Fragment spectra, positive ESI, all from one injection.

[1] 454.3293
101.0709;10 109.0999;6[C8H13+] 119.0851;6[C9H11+] 126.0546;12[C6H8NO2+] 130.0496;7[C5H8NO3+] 133.1002;8[C10H13+] 135.1163;6[C10H15+] 137.0948;9[C9H13O+] 152.0700;6[C8H10NO2+] 179.1068;7[C11H15O2+] 189.1639;12[C14H21+] 229.1946;9[C17H25+] 251.2472;6 297.2532;17 339.2639;17[C17H40O4P+] 437.3397;12 452.3116;53 454.3288;100[precursor]
Call: Ion C22H49NO6P+, likely [M+H]+ of C22H48NO6P; structure open. A better scan would help confirm this. Estimated probability 0.84. RT 9.4 min.
Candidates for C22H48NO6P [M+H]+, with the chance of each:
- 17% CCCCCCCCCCCCCCCCOCC(O)COP(=O)(O)OCCNC
- 83% none of these

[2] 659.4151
85.0281;12[C4H5O2+] 97.0287;10[C5H5O2+] 109.1010;12[C8H13+] 119.0853;10[C9H11+] 121.1007;11[C9H13+] 127.0388;14[C6H7O3+] 133.1007;18[C10H13+] 135.1165;13[C10H15+] 137.0957;39[C9H13O+] 179.1066;37[C11H15O2+] 187.0597;14[C8H11O5+] 189.1636;27[C14H21+] 205.0706;43[C8H13O6+] 229.1949;46[C17H25+] 437.3419;100[C30H45O2+] 438.3452;32 455.3526;15[C30H47O3+] 656.3212;12
Call: Ion C38H59O9+, likely [M+H]+ of C38H58O9; structure open. Estimated probability 0.87. RT 9.5 min.

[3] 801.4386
135.1167;3 137.0961;3 189.1629;4[C14H21+] 229.1954;3 230.1991;3 421.3433;4 437.3412;6[C30H45O2+] 438.3458;6 456.3553;3 681.3983;100 682.4020;37 683.4054;13 741.4207;9 742.4234;3 801.4413;75[precursor]
Call: Ion C42H66NaO13+, likely [M+Na]+ of C42H66O13; structure open. Estimated probability 0.84. RT 9.5 min.

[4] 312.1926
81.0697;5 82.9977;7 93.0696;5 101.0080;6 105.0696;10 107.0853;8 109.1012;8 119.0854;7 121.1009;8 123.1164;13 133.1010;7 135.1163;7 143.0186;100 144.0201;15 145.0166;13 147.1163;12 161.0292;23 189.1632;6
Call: Best ion formula, uncertain: C15H26N3O4+. The call may need more than this one scan. Some main peaks are unassigned, so the spectrum may be mixed. RT 9.5 min.

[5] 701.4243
109.0282;45[C6H5O2+] 109.1008;19[C8H13+] 119.0852;21[C9H11+] 121.1009;17[C9H13+] 123.1161;17[C9H15+] 127.0386;36[C6H7O3+] 133.1009;32[C10H13+] 135.1163;25[C10H15+] 137.0956;57[C9H13O+] 179.1059;43[C11H15O2+] 187.0596;23[C8H11O5+] 189.1631;43[C14H21+] 229.0701;24[C10H13O6+] 229.1946;72[C17H25+] 247.0805;71[C10H15O7+] 419.3302;21[C30H43O+] 437.3406;100[C30H45O2+] 438.3436;31
Call: Ion C40H61O10+, likely [M+H]+ of C40H60O10; structure open. Estimated probability 0.86. RT 9.7 min.

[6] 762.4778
126.0544;30[C6H8NO2+] 127.0386;4[C6H7O3+] 138.0549;9[C7H8NO2+] 144.0652;10[C6H10NO3+] 168.0654;4[C8H10NO3+] 184.0726;4 186.0755;15[C8H12NO4+] 204.0860;100[C8H14NO5+] 205.0692;4 205.0898;7 229.1939;3 247.0804;6[C10H15O7+] 311.2725;5[C23H35+] 336.1276;6[C13H22NO9+] 354.1396;4[C13H24NO10+] 437.3403;3
Call: Best ion formula, uncertain: C42H68NO11+. Estimated probability 0.57. RT 10.1 min.

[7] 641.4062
85.0281;17[C4H5O2+] 97.0281;25[C5H5O2+] 109.0279;13[C6H5O2+] 109.1015;19[C8H13+] 121.1004;17[C9H13+] 127.0389;23[C6H7O3+] 135.1162;16[C10H15+] 137.0955;10[C9H13O+] 145.0485;10[C6H9O4+] 159.1159;11[C12H15+] 187.0598;23[C8H11O5+] 204.0857;26 205.0701;100[C8H13O6+] 297.2216;15[C21H29O+] 419.3314;45[C30H43O+] 420.3341;15 437.3412;33[C30H45O2+] 438.3463;10
Call: Best ion formula, uncertain: C38H57O8+. Estimated probability 0.81. RT 10.1 min.

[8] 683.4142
109.0281;5[C6H5O2+] 109.1008;4[C8H13+] 121.1015;6[C9H13+] 127.0393;4[C6H7O3+] 133.1011;4 187.1483;3 189.1646;5[C14H21+] 203.0527;3 215.1802;4 229.0699;6[C10H13O6+] 247.0822;9[C10H15O7+] 421.3476;17[C30H45O+] 422.3511;6 439.3571;4 623.3934;100 624.3969;42 625.4011;8 683.4145;85[precursor]
Call: Ion C38H60NaO9+, likely [M+Na]+ of C38H60O9; structure open. Estimated probability 0.81. RT 10.8 min.

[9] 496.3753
86.0962;18[C5H12N+] 98.9838;2 104.1068;94[C5H14NO+] 105.1100;5 124.9994;25[C2H6O4P+] 166.0625;7[C5H13NO3P+] 184.0728;46[C5H15NO4P+] 185.0761;2 496.3759;100[precursor]
Call: Probably LPC O-17:0, C25H54NO6P, as [M+H]+. Estimated probability 0.79. RT 11.0 min.

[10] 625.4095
95.0852;16[C7H11+] 107.0854;19[C8H11+] 109.1008;29[C8H13+] 119.0854;20[C9H11+] 121.1009;30[C9H13+] 123.1163;16[C9H15+] 133.1008;22[C10H13+] 135.1165;21[C10H15+] 147.1165;19[C11H15+] 159.1159;14[C12H15+] 175.1474;16[C13H19+] 187.1475;14[C14H19+] 189.1635;25[C14H21+] 215.1798;23[C16H23+] 421.3460;100[C30H45O+] 422.3498;34 622.0288;25 625.4114;24[precursor]
Call: Best ion formula, uncertain: C38H57O7+. Estimated probability 0.78. RT 11.4 min.

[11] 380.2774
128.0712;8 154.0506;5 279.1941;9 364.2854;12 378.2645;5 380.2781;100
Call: Best ion formula, uncertain: C22H38NO4+. A better scan would help confirm this. RT 13.0 min.

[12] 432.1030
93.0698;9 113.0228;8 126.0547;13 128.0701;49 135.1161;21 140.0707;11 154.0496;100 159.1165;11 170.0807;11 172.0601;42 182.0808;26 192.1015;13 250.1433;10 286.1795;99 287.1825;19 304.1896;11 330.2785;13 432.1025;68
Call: Low-mass fragments fit 159.1165 C12H15+, 135.1161 C10H15+, 113.0228 C5H5O3+, 93.0698 C7H9+. RT 13.2 min.

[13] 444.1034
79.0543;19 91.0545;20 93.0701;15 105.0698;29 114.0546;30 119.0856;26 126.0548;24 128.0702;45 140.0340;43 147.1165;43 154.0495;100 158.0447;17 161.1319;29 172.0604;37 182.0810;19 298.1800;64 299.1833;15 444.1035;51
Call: Low-mass fragments fit 161.1319 C12H17+, 147.1165 C11H15+, 140.0340 C6H6NO3+, 119.0856 C9H11+, 114.0546 C5H8NO2+, 105.0698 C8H9+, 93.0701 C7H9+, 91.0545 C7H7+, 79.0543 C6H7+. RT 13.2 min.

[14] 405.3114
126.0538;5[C6H8NO2+] 284.2361;5[C20H30N+] 302.2474;39[C20H32NO+] 303.2498;8 405.3098;100[precursor]
Call: Ion C24H41N2O3+, likely [M+H]+ of C24H40N2O3; structure open. Estimated probability 0.71. RT 13.3 min.

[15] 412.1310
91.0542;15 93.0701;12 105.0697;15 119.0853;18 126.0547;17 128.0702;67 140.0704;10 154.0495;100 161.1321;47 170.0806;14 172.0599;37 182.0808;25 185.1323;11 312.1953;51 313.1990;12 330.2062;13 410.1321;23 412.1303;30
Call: Low-mass fragments fit 161.1321 C12H17+, 119.0853 C9H11+, 105.0697 C8H9+, 93.0701 C7H9+, 91.0542 C7H7+. RT 13.4 min.

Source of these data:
Source: Melophlus (sponge)
Method: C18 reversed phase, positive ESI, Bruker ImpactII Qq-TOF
Material: frozen sponge tissue
Setting: Guam
Extract: dichloromethane-methanol (1:1)
Title: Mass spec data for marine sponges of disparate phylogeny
